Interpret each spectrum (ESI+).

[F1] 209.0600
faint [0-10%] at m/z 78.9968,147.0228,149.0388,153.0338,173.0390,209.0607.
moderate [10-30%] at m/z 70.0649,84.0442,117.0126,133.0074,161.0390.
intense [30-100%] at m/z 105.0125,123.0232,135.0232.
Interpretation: By mass alone: 84.0442 C4H6NO+, 70.0649 C4H8N+. Commonly read as 84.0442 (glutamate or glutamine fragment), 70.0649 (proline immonium), though other structures fit. RT 2.2 min.

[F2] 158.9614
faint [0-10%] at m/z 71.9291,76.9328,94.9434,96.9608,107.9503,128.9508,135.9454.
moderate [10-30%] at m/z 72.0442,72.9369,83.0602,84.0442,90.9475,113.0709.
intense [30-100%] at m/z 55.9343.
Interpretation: Likely inorganic or metal-containing ion. RT 2.2 min.

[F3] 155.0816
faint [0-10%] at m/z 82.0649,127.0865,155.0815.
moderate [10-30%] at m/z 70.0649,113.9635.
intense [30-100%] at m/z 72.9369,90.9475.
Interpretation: Main product ions: 127.0865 C6H11N2O+, 82.0649 C5H8N+, 70.0649 C4H8N+. Tentative composition C7H11N2O2+. Some main peaks are unassigned, so the spectrum may be mixed. RT 2.2 min.

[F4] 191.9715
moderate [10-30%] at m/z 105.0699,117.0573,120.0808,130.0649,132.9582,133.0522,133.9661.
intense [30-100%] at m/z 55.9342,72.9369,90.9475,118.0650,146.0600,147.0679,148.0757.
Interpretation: Unassigned. RT 2.2 min.

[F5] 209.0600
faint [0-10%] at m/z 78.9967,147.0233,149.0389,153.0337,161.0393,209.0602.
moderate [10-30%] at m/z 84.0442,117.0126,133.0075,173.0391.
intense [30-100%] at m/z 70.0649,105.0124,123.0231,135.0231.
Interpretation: Losses from the precursor: 2 H2O to 173.0391. By mass alone: 84.0442 C4H6NO+, 70.0649 C4H8N+. Commonly read as 84.0442 (glutamate or glutamine fragment), 70.0649 (proline immonium), though other structures fit. RT 2.2 min.

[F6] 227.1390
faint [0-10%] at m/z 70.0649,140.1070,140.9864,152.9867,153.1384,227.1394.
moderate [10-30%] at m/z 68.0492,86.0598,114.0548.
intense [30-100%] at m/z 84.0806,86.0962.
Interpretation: Assigned ions: 140.1070 C8H14NO+, 114.0548 C5H8NO2+, 86.0962 C5H12N+, 86.0598 C4H8NO+, 84.0806 C5H10N+, 68.0492 C4H6N+. Ion C11H19N2O3+, likely [M+H]+ of C11H18N2O3; structure open. RT 2.2 min.
Possible structures for C11H18N2O3 [M+H]+ (probability): CC(C)CC1NC(=O)C2C(O)CCN2C1=O, p=34% | cyclo(L-Leu-L-4-Hyp), CC(C)CC1NC(=O)C2CC(O)CN2C1=O, p=10% | CC(C)CC1N=C(O)C2CCC(O)N2C1=O, p=4% | CCC(C)C1NC(=O)C2C(O)CCN2C1=O, p=4% | none of these, p=48%

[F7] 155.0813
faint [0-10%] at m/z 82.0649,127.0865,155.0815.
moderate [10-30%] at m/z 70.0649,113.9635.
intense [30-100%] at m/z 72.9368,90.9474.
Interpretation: Fragments: 82.0649 C5H8N+, 70.0649 C4H8N+. Tentative composition C7H11N2O2+. Some main peaks are unassigned, so the spectrum may be mixed. RT 2.3 min.

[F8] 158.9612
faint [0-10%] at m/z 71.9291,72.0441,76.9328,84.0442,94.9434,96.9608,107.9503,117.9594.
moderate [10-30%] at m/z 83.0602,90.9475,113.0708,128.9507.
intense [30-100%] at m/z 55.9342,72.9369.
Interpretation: Likely inorganic or metal-containing ion. RT 2.3 min.

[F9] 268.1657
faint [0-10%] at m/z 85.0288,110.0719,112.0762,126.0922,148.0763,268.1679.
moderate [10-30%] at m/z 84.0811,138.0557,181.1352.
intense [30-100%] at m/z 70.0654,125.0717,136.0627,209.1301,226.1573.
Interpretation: Ion C13H22N3O3+, likely [M+H]+ of C13H21N3O3; structure open. Class: Carboxylic acids and derivatives. A better scan would help confirm this. RT 2.3 min.
Possible structures for C13H21N3O3 [M+H]+ (probability): CC(=O)NCCCCC1NC(=O)C2CCCN2C1=O (in silico), p=18% | none of these, p=82%

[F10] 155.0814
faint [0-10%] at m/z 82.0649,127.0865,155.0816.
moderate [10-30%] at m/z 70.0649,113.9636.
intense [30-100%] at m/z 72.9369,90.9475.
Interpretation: Main product ions: 82.0649 C5H8N+, 70.0649 C4H8N+. Tentative composition C7H11N2O2+. Some main peaks are unassigned, so the spectrum may be mixed. RT 2.3 min.

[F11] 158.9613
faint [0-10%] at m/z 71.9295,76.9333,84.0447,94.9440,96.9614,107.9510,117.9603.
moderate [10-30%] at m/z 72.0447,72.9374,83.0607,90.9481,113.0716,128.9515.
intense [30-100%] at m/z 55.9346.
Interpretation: Likely inorganic or metal-containing ion. RT 2.3 min.

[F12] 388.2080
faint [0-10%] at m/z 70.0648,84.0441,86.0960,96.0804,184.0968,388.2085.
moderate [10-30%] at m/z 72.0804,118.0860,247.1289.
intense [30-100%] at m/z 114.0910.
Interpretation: Ranked ion formulas (unconfirmed): C17H30N3O7+, score 0.84. If right, neutral C17H29N3O7, [M+H]+. Assuming C17H30N3O7+: fragment formulas: 247.1289 C10H19N2O5+, 114.0910 C6H12NO+, 72.0804 C4H10N+. RT 2.4 min.

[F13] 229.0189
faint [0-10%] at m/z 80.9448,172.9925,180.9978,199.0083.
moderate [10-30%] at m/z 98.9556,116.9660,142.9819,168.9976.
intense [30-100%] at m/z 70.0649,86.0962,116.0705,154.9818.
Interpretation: Losses from the precursor: C2H4O2 to 168.9976. RT 2.4 min.

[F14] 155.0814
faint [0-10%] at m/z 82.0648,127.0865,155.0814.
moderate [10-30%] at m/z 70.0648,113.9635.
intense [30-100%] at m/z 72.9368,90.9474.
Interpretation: Assigned ions: 82.0648 C5H8N+, 70.0648 C4H8N+. Tentative composition C7H11N2O2+. Some main peaks are unassigned, so the spectrum may be mixed. RT 2.4 min.

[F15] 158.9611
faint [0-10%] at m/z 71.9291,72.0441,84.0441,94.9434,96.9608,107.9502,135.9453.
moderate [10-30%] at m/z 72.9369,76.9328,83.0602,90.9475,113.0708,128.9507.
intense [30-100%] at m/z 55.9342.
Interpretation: Likely inorganic or metal-containing ion. RT 2.4 min.

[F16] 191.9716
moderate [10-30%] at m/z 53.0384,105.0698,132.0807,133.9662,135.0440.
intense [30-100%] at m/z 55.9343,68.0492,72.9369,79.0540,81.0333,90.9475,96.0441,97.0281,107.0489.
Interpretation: No confident match or formula. RT 2.5 min.

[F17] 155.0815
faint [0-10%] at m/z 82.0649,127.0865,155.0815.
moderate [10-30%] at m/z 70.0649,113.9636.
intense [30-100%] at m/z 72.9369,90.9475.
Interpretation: Main product ions: 127.0865 C6H11N2O+, 82.0649 C5H8N+, 70.0649 C4H8N+. Tentative composition C7H11N2O2+. Some main peaks are unassigned, so the spectrum may be mixed. RT 2.5 min.

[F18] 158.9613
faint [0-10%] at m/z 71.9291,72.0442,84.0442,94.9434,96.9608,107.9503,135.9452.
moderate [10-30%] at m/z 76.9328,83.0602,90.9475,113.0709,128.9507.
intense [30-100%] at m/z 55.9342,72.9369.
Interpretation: Likely inorganic or metal-containing ion. RT 2.5 min.

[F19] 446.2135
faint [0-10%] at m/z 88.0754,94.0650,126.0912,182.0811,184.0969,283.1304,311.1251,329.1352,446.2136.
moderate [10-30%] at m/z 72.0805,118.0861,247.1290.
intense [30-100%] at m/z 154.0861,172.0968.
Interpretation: Ranked ion formulas (unconfirmed): C19H32N3O9+, score 0.54. If right, neutral C19H31N3O9, [M+H]+. Assuming C19H32N3O9+: peaks explained: 247.1290 C10H19N2O5+, 172.0968 C8H14NO3+, 154.0861 C8H12NO2+, 72.0805 C4H10N+. RT 2.5 min.

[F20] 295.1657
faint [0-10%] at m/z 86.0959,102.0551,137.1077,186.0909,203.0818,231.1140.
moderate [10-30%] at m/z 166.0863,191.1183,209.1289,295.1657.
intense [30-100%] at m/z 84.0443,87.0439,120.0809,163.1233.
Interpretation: Peaks explained: 120.0809 C8H10N+, 87.0439 C4H7O2+. Tentative composition C15H23N2O4+. RT 2.6 min.

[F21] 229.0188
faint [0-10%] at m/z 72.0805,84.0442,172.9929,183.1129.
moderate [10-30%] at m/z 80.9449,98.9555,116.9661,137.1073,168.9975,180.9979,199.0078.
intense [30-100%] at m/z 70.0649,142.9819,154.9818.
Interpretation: Losses from the precursor: CH2O to 199.0078, C2H4O2 to 168.9975. RT 2.6 min.

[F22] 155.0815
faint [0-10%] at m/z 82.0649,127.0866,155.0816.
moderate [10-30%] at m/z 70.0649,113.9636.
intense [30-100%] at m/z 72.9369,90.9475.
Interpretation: Peaks explained: 127.0866 C6H11N2O+, 82.0649 C5H8N+, 70.0649 C4H8N+. Tentative composition C7H11N2O2+. Some main peaks are unassigned, so the spectrum may be mixed. RT 2.6 min.

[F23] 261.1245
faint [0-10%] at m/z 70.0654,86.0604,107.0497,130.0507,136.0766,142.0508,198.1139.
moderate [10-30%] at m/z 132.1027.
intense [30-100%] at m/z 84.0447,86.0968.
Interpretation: Main product ions: 86.0968 C5H12N+, 84.0447 C4H6NO+. [M+H]+ of C14H16N2O3; probably cyclo(tyrosyl-prolyl), O=C1NC(Cc2ccc(O)cc2)C(=O)N2CCCC12 or a near isomer. Class: Carboxylic acids and derivatives. RT 2.6 min.
Possible structures for C14H16N2O3 [M+H]+ (probability): cyclo(tyrosyl-prolyl), O=C1NC(Cc2ccc(O)cc2)C(=O)N2CCCC12, p=72% | cyclo(Phe-4-Hyp), O=C1C(Cc2ccccc2)N=C(O)C2CC(O)CN12, p=14% | cyclo(-L-Phe-D-6-Hyp), O=C1C(Cc2ccccc2)N=C(O)C2(O)CCCN12, p=4% | none of these, p=10%

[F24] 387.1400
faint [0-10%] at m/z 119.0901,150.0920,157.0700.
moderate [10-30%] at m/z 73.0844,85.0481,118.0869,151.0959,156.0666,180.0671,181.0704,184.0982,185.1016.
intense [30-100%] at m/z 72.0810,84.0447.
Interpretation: By mass alone: 84.0447 C4H6NO+, 72.0810 C4H10N+. Commonly read as 84.0447 (glutamate or glutamine fragment), though other structures fit. RT 2.7 min.

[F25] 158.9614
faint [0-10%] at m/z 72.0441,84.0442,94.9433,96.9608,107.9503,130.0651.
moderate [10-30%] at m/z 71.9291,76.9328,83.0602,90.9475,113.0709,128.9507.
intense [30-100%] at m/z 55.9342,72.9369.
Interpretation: Likely inorganic or metal-containing ion. RT 2.7 min.

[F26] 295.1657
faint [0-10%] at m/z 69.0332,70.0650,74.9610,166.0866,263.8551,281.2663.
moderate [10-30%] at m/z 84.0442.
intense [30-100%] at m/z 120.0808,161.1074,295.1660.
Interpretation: [M+H]+ of C15H22N2O4; probably H-Tyr-Leu-OH, CC(C)CC(NC(=O)C(N)Cc1ccc(O)cc1)C(=O)O or a near isomer. Class: Carboxylic acids and derivatives. A better scan would help confirm this. RT 2.7 min.
Possible structures for C15H22N2O4 [M+H]+ (probability): H-Tyr-Leu-OH, CC(C)CC(NC(=O)C(N)Cc1ccc(O)cc1)C(=O)O, p=33% | H-Tyr-Ile-OH, CCC(C)C(NC(=O)C(N)Cc1ccc(O)cc1)C(=O)O, p=8% | none of these, p=59%

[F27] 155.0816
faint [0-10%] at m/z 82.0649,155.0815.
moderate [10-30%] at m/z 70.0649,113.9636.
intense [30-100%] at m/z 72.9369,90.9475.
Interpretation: Peaks explained: 82.0649 C5H8N+, 70.0649 C4H8N+. Tentative composition C7H11N2O2+. Some main peaks are unassigned, so the spectrum may be mixed. RT 2.7 min.

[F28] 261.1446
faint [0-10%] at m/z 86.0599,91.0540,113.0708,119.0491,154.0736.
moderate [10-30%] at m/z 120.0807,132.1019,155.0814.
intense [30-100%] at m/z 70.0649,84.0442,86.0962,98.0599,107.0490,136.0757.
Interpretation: Assigned ions: 136.0757 C8H10NO+, 107.0490 C7H7O+, 98.0599 C5H8NO+, 86.0962 C5H12N+, 84.0442 C4H6NO+, 70.0649 C4H8N+. Tentatively gamma-Glutamylleucine, CC(C)CC(NC(=O)CCC(N)C(=O)O)C(=O)O or a related isomer (C11H20N2O5, [M+H]+). Class: Carboxylic acids and derivatives. RT 2.8 min.
Possible structures for C11H20N2O5 [M+H]+ (probability): gamma-Glutamylleucine, CC(C)CC(NC(=O)CCC(N)C(=O)O)C(=O)O, p=22% | gamma-Glu-Ile, CCC(C)C(NC(=O)CCC(N)C(=O)O)C(=O)O, p=5% | none of these, p=73%

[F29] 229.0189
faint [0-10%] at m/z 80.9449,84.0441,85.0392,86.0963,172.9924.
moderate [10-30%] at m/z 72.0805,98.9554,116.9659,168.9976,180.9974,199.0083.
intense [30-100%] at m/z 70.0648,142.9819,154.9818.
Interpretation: Losses from the precursor: CH2O to 199.0083, C2H4O2 to 168.9976. RT 2.8 min.

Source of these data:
Sample origin: Amycolatopsis japonicum
Instrument: Orbitrap ID-X
Preparation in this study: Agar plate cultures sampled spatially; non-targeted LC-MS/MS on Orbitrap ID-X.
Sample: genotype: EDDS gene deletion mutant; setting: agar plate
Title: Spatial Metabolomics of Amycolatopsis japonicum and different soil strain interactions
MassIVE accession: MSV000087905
